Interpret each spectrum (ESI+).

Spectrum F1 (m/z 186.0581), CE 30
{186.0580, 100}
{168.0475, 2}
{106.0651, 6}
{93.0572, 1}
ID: Best ion formula, uncertain: C8H12NO2S+. This spectrum alone may not be enough to confirm it. Confidence 0.82. Observed at 8.7 min.
Fragment ions: m/z 93.0572 C6H7N+•; m/z 106.0651 C7H8N+ (CH4O2S lost); m/z 168.0475 C8H10NOS+ (H2O lost); m/z 186.0580 C8H12NO2S+ (precursor)

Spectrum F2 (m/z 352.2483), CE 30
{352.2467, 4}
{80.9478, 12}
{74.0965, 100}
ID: Best ion formula, uncertain: C20H34NO4+. Confidence 0.63. Observed at 8.7 min.
Fragment ions: m/z 74.0965 C4H12N+; m/z 352.2467 C20H34NO4+ (precursor)

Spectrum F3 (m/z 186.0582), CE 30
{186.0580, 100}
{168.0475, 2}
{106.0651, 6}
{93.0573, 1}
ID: Best ion formula, uncertain: C8H12NO2S+. This spectrum alone may not be enough to confirm it. Confidence 0.81. Observed at 9.0 min.
Fragment ions: m/z 93.0573 C6H7N+•; m/z 106.0651 C7H8N+ (CH4O2S lost); m/z 168.0475 C8H10NOS+ (H2O lost); m/z 186.0580 C8H12NO2S+ (precursor)

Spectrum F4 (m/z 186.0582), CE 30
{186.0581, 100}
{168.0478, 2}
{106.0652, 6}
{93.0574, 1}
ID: Best ion formula, uncertain: C8H12NO2S+. This spectrum alone may not be enough to confirm it. Confidence 0.82. Observed at 8.9 min.
Fragment ions: m/z 93.0574 C6H7N+•; m/z 106.0652 C7H8N+ (CH4O2S lost); m/z 168.0478 C8H10NOS+ (H2O lost); m/z 186.0581 C8H12NO2S+ (precursor)

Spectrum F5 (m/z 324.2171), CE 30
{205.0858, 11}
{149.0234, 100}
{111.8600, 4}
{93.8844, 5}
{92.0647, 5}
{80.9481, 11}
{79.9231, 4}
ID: Ion C18H30NO4+, likely [M+NH4]+ of C18H26O4; structure open. Class: Benzene and substituted derivatives. Confidence 0.97. Observed at 8.8 min.
Ranked candidates for C18H26O4 [M+NH4]+: 1-O-butyl 2-O-hexyl benzene-1,2-dicarboxylate, CCCCCCOC(=O)c1ccccc1C(=O)OCCCC (0.12); something else (0.88)
Fragment ions: m/z 149.0234 C8H5O3+ (C10H25NO lost)

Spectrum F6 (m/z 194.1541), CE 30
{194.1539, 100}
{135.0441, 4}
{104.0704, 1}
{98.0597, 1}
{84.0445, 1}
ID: Best ion formula, uncertain: C12H20NO+. This spectrum alone may not be enough to confirm it. Observed at 8.7 min.

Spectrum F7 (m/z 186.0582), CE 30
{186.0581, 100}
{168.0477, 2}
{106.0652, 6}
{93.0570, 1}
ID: Best ion formula, uncertain: C8H12NO2S+. This spectrum alone may not be enough to confirm it. Confidence 0.82. Observed at 8.8 min.
Fragment ions: m/z 93.0570 C6H7N+•; m/z 106.0652 C7H8N+ (CH4O2S lost); m/z 168.0477 C8H10NOS+ (H2O lost); m/z 186.0581 C8H12NO2S+ (precursor)

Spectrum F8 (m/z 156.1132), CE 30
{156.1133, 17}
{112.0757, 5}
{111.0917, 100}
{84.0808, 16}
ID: Ion C7H14N3O+, likely [M+H]+ of C7H13N3O; structure open. Class: Carboxylic acids and derivatives. Confidence 0.71. Observed at 8.8 min.
Fragment ions: m/z 84.0808 C5H10N+ (C2H4N2O lost); m/z 111.0917 C6H11N2+ (CH3NO lost); m/z 112.0757 C6H10NO+ (CH4N2 lost); m/z 156.1133 C7H14N3O+ (precursor)

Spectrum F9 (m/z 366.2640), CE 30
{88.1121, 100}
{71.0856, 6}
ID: Best ion formula, uncertain: C21H36NO4+. Confidence 0.74. Observed at 8.8 min.
Fragment ions: m/z 71.0856 C5H11+; m/z 88.1121 C5H14N+

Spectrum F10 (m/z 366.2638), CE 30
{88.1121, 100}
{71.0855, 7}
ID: Best ion formula, uncertain: C21H36NO4+. Confidence 0.74. Observed at 9.0 min.
Fragment ions: m/z 71.0855 C5H11+; m/z 88.1121 C5H14N+

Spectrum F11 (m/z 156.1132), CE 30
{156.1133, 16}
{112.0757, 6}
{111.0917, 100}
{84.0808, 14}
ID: Ion C7H14N3O+, likely [M+H]+ of C7H13N3O; structure open. Class: Carboxylic acids and derivatives. Confidence 0.71. Observed at 8.8 min.
Fragment ions: m/z 84.0808 C5H10N+ (C2H4N2O lost); m/z 111.0917 C6H11N2+ (CH3NO lost); m/z 112.0757 C6H10NO+ (CH4N2 lost); m/z 156.1133 C7H14N3O+ (precursor)

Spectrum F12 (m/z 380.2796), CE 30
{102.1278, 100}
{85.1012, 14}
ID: Best ion formula, uncertain: C22H38NO4+. Confidence 0.86. Observed at 8.9 min.
Fragment ions: m/z 85.1012 C6H13+; m/z 102.1278 C6H16N+

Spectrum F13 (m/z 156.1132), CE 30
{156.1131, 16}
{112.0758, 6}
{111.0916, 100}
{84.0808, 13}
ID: Ion C7H14N3O+, likely [M+H]+ of C7H13N3O; structure open. Class: Carboxylic acids and derivatives. Confidence 0.71. Observed at 9.0 min.
Fragment ions: m/z 84.0808 C5H10N+ (C2H4N2O lost); m/z 111.0916 C6H11N2+ (CH3NO lost); m/z 112.0758 C6H10NO+ (CH4N2 lost); m/z 156.1131 C7H14N3O+ (precursor)

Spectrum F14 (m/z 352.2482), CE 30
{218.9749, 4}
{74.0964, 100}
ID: Best ion formula, uncertain: C20H34NO4+. A better scan would help confirm this. Confidence 0.90. Observed at 8.9 min.
Fragment ions: m/z 74.0964 C4H12N+

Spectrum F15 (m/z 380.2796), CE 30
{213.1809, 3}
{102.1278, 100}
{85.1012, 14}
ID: Composition C22H38NO4+; not identified further. A better scan would help confirm this. Confidence 0.93. Observed at 8.9 min.
Fragment ions: m/z 85.1012 C6H13+; m/z 102.1278 C6H16N+

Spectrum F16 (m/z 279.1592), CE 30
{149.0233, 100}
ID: [M+H]+ of C16H22O4; a weak lead is Dibutyl phthalate, CCCCOC(=O)c1ccccc1C(=O)OCCCC or something close to it. Class: Benzene and substituted derivatives. Confidence 0.57. Observed at 8.8 min.
Ranked candidates for C16H22O4 [M+H]+: Dibutyl phthalate, CCCCOC(=O)c1ccccc1C(=O)OCCCC (0.44); Diisobutyl phthalate, CC(C)COC(=O)c1ccccc1C(=O)OCC(C)C (0.05); Octyl hydrogen phthalate, CCCCCCCCOC(=O)c1ccccc1C(=O)O (0.04); Butyl isobutyl phthalate, CCCCOC(=O)c1ccccc1C(=O)OCC(C)C (0.03); something else (0.44)
Fragment ions: m/z 149.0233 C8H5O3+ (C8H18O lost)

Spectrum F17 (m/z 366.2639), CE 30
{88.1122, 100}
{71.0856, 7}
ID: Best ion formula, uncertain: C21H36NO4+. Confidence 0.74. Observed at 8.9 min.
Fragment ions: m/z 71.0856 C5H11+; m/z 88.1122 C5H14N+

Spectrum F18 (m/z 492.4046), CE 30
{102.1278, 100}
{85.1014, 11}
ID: Best ion formula, uncertain: C30H54NO4+. Confidence 0.76. Observed at 8.8 min.
Fragment ions: m/z 85.1014 C6H13+; m/z 102.1278 C6H16N+

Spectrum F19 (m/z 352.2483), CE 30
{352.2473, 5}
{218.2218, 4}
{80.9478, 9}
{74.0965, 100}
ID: Best ion formula, uncertain: C20H34NO4+. A better scan would help confirm this. Confidence 0.90. Observed at 8.8 min.
Fragment ions: m/z 74.0965 C4H12N+; m/z 352.2473 C20H34NO4+ (precursor)

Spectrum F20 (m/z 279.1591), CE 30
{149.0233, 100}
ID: [M+H]+ of C16H22O4; a weak lead is Dibutyl phthalate, CCCCOC(=O)c1ccccc1C(=O)OCCCC or something close to it. Class: Benzene and substituted derivatives. Confidence 0.57. Observed at 8.9 min.
Ranked candidates for C16H22O4 [M+H]+: Dibutyl phthalate, CCCCOC(=O)c1ccccc1C(=O)OCCCC (0.44); Diisobutyl phthalate, CC(C)COC(=O)c1ccccc1C(=O)OCC(C)C (0.06); Octyl hydrogen phthalate, CCCCCCCCOC(=O)c1ccccc1C(=O)O (0.05); something else (0.45)
Fragment ions: m/z 149.0233 C8H5O3+ (C8H18O lost)

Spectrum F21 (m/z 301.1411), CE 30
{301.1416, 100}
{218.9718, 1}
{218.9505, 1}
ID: Composition C16H22NaO4+; not identified further. A better scan would help confirm this. Observed at 8.9 min.

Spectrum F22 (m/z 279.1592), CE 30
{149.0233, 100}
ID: Ion C16H23O4+, likely [M+H]+ of C16H22O4; structure open. Class: Benzene and substituted derivatives. Confidence 0.72. Observed at 8.7 min.
Ranked candidates for C16H22O4 [M+H]+: Dibutyl phthalate, CCCCOC(=O)c1ccccc1C(=O)OCCCC (0.38); Diisobutyl phthalate, CC(C)COC(=O)c1ccccc1C(=O)OCC(C)C (0.08); Octyl hydrogen phthalate, CCCCCCCCOC(=O)c1ccccc1C(=O)O (0.05); something else (0.49)
Fragment ions: m/z 149.0233 C8H5O3+ (C8H18O lost)

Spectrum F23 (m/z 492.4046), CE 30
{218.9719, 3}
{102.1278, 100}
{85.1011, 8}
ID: Best ion formula, uncertain: C30H54NO4+. Confidence 0.69. Observed at 8.8 min.
Fragment ions: m/z 85.1011 C6H13+; m/z 102.1278 C6H16N+

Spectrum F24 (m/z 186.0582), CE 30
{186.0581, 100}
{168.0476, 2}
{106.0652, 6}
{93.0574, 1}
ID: Best ion formula, uncertain: C8H12NO2S+. This spectrum alone may not be enough to confirm it. Confidence 0.82. Observed at 8.8 min.
Fragment ions: m/z 93.0574 C6H7N+•; m/z 106.0652 C7H8N+ (CH4O2S lost); m/z 168.0476 C8H10NOS+ (H2O lost); m/z 186.0581 C8H12NO2S+ (precursor)

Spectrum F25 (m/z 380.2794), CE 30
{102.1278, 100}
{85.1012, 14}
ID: Best ion formula, uncertain: C22H38NO4+. Confidence 0.79. Observed at 8.8 min.
Fragment ions: m/z 85.1012 C6H13+; m/z 102.1278 C6H16N+

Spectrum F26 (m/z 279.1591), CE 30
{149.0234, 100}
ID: [M+H]+ of C16H22O4; a weak lead is Dibutyl phthalate, CCCCOC(=O)c1ccccc1C(=O)OCCCC or something close to it. Confidence 0.57. Observed at 8.8 min.
Ranked candidates for C16H22O4 [M+H]+: Dibutyl phthalate, CCCCOC(=O)c1ccccc1C(=O)OCCCC (0.44); Diisobutyl phthalate, CC(C)COC(=O)c1ccccc1C(=O)OCC(C)C (0.06); Octyl hydrogen phthalate, CCCCCCCCOC(=O)c1ccccc1C(=O)O (0.05); something else (0.45)
Fragment ions: m/z 149.0234 C8H5O3+ (C8H18O lost)

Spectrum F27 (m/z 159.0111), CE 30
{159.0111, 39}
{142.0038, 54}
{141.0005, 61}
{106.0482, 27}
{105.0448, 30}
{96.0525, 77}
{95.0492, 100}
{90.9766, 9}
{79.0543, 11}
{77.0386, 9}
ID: C6H6O3S, seen as [M+H]+; assigned to Benzenesulfonic acid, O=S(=O)(O)c1ccccc1. Observed at 8.7 min.

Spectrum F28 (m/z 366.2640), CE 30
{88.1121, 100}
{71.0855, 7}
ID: Best ion formula, uncertain: C21H36NO4+. Confidence 0.74. Observed at 8.7 min.
Fragment ions: m/z 71.0855 C5H11+; m/z 88.1121 C5H14N+

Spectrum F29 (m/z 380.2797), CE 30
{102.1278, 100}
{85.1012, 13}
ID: Best ion formula, uncertain: C22H38NO4+. Confidence 0.74. Observed at 8.8 min.
Fragment ions: m/z 85.1012 C6H13+; m/z 102.1278 C6H16N+

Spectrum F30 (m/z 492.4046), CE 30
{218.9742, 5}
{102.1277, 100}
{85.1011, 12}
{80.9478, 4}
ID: Best ion formula, uncertain: C30H54NO4+. Confidence 0.69. Observed at 8.8 min.
Fragment ions: m/z 85.1011 C6H13+; m/z 102.1277 C6H16N+

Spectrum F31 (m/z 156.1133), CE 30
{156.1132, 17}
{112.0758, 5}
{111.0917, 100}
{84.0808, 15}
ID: Ion C7H14N3O+, likely [M+H]+ of C7H13N3O; structure open. Confidence 0.71. Observed at 8.8 min.
Fragment ions: m/z 84.0808 C5H10N+ (C2H4N2O lost); m/z 111.0917 C6H11N2+ (CH3NO lost); m/z 112.0758 C6H10NO+ (CH4N2 lost); m/z 156.1132 C7H14N3O+ (precursor)

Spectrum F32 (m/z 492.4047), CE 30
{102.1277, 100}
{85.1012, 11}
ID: Best ion formula, uncertain: C30H54NO4+. Confidence 0.51. Observed at 8.9 min.
Fragment ions: m/z 85.1012 C6H13+; m/z 102.1277 C6H16N+

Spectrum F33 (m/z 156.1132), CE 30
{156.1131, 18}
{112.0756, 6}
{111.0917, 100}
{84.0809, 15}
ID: Ion C7H14N3O+, likely [M+H]+ of C7H13N3O; structure open. Class: Carboxylic acids and derivatives. Confidence 0.71. Observed at 8.7 min.
Fragment ions: m/z 84.0809 C5H10N+ (C2H4N2O lost); m/z 111.0917 C6H11N2+ (CH3NO lost); m/z 112.0756 C6H10NO+ (CH4N2 lost); m/z 156.1131 C7H14N3O+ (precursor)

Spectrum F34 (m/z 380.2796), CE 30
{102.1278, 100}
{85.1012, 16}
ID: Best ion formula, uncertain: C22H38NO4+. Confidence 0.74. Observed at 8.8 min.
Fragment ions: m/z 85.1012 C6H13+; m/z 102.1278 C6H16N+

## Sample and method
Species: Homo sapiens
Mass spectrometer: Thermo Q Exactive HF hybrid Orbitrap
Study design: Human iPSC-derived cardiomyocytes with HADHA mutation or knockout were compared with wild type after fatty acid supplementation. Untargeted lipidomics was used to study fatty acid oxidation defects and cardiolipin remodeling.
Mass range: lowmz
Method: reversed phase C18, positive mode
Treatment: fatty acid supplementation
Material: iPSC-derived cardiomyocytes
Genotype: HADHA mutant
Time: 12 days
Project: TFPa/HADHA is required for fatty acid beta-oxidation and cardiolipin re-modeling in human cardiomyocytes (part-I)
